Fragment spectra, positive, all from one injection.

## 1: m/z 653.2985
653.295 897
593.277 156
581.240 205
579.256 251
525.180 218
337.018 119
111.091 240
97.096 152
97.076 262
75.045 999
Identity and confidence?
Mass differences fit C2H4O2 to 593.277. Low-mass fragments fit 111.091 C6H11N2+, 97.076 C5H9N2+. Eluted at 46.2 min.

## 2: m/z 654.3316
639.308 48
638.303 172
637.302 449 C33H51O8P2+ (NH3 lost)
583.244 46
582.242 290
581.240 999 C29H43O8P2+ (C4H11N lost)
526.184 65
525.176 244 C25H35O8P2+
393.087 57
111.091 53
Which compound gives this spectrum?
Ion C33H54NO8P2+, likely [M+NH4]+ of C33H50O8P2; structure open. This scan alone may not settle the call. Eluted at 45.8 min.
Chance of each structure for C33H50O8P2 [M+NH4]+: 29% CC(C)(C)c1ccc(OP2(=O)OCC3(CO2)COP(=O)(Oc2ccc(C(C)(C)C)cc2C(C)(C)C)OC3)c(C(C)(C)C)c1; 71% other

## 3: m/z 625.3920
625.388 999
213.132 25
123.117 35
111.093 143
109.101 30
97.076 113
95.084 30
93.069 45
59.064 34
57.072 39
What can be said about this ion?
Composition C32H58NaO10+; not identified further. This ion alone may not settle the call. Eluted at 44.4 min.

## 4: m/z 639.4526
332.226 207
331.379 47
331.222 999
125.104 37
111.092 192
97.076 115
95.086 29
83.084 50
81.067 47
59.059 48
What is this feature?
Low-mass fragments fit 111.092 C6H11N2+, 97.076 C5H9N2+, 83.084 C6H11+. Eluted at 48.4 min.

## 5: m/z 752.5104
277.215 415 C18H29O2+ from *CCOCCOc1ccc(C(C)(C)CC(C)(C)C)cc1
233.190 234 C16H25O+ from *CCOc1ccc(C(C)(C)CC(C)(C)C)cc1
177.111 75 C8H17O4+ from *CCOCCOCCOCCO
165.091 125 C10H13O2+
133.084 402 C6H13O3+ from *CCOCCOCCO
121.065 94 C8H9O+
111.092 137
89.060 999 C4H9O2+ from *CCOCCO
87.045 198 C4H7O2+
57.070 625 C4H9+ from *C(C)(C)C
Annotation?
[M+NH4]+ of C38H70O13, probably CC(C)(C)CC(C)(C)c1ccc(OCCOCCOCCOCCOCCOCCOCCOCCOCCOCCOCCOCCO)cc1. Likely class: Benzene and substituted derivatives. Eluted at 44.9 min.
Chance of each structure for C38H70O13 [M+NH4]+: 73% CC(C)(C)CC(C)(C)c1ccc(OCCOCCOCCOCCOCCOCCOCCOCCOCCOCCOCCOCCO)cc1; 4% CCCCCCCCc1ccc(OCCOCCOCCOCCOCCOCCOCCOCCOCCOCCOCCOCCO)cc1; 23% other

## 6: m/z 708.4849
708.484 999 precursor
692.456 182
691.453 374
321.242 97 C20H33O3+
277.211 107
177.110 142 C8H17O4+
133.085 349 C6H13O3+
125.104 102
111.090 160
89.059 177 C4H9O2+
Best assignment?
Tentative composition C36H70NO12+. Eluted at 44.7 min.

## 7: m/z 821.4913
393.240 113
314.277 99
313.272 564 C19H37O3+
239.234 137 C16H31O+
155.009 999 C3H8O5P+
98.984 67 H4O4P+
95.085 72 C7H11+
85.101 66 C6H13+
71.085 70 C5H11+
57.070 67 C4H9+
Which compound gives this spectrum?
Tentative composition C38H79O14P2+. Eluted at 47.0 min.

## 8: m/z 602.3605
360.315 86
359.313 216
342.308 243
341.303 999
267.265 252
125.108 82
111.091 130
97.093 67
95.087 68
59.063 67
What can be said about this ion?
Low-mass fragments fit 111.091 C6H11N2+. Eluted at 49.7 min.

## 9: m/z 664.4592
664.456 999 precursor
648.435 149
647.435 525 C34H63O11+ (NH3 lost)
321.242 192 C20H33O3+
277.215 245 C18H29O2+
177.111 324 C8H17O4+
133.084 688 C6H13O3+
131.069 168 C6H11O3+
111.089 231
89.060 373 C4H9O2+
Which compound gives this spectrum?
[M+NH4]+ of C34H62O11; best candidate, uncertain: Oxtoxynol-10, CC(C)(C)CC(C)(C)c1ccc(OCCOCCOCCOCCOCCOCCOCCOCCOCCOCCO)cc1. Likely class: Benzene and substituted derivatives. Eluted at 44.5 min.
Chance of each structure for C34H62O11 [M+NH4]+: 57% Oxtoxynol-10, CC(C)(C)CC(C)(C)c1ccc(OCCOCCOCCOCCOCCOCCOCCOCCOCCOCCO)cc1; 6% CCCCCCCCc1ccc(OCCOCCOCCOCCOCCOCCOCCOCCOCCOCCO)cc1; 4% CCCCCC(C)(C)c1ccc(OCCOCCOCCOCCOCCOCCOCCOCCOCCOCCO)cc1; 3% CC(C)(C)c1ccc(OCCOCCOCCOCCOCCOCCOCCOCCOCCOCCO)c(C(C)(C)C)c1; 30% other

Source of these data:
Organism or sample type: Sarcandra hainanensis
Instrument: 6520B Q-TOF LC/MS
Material: plant extract
Title: UPLC-MS/MS data of Sarcandra hainanensis extract
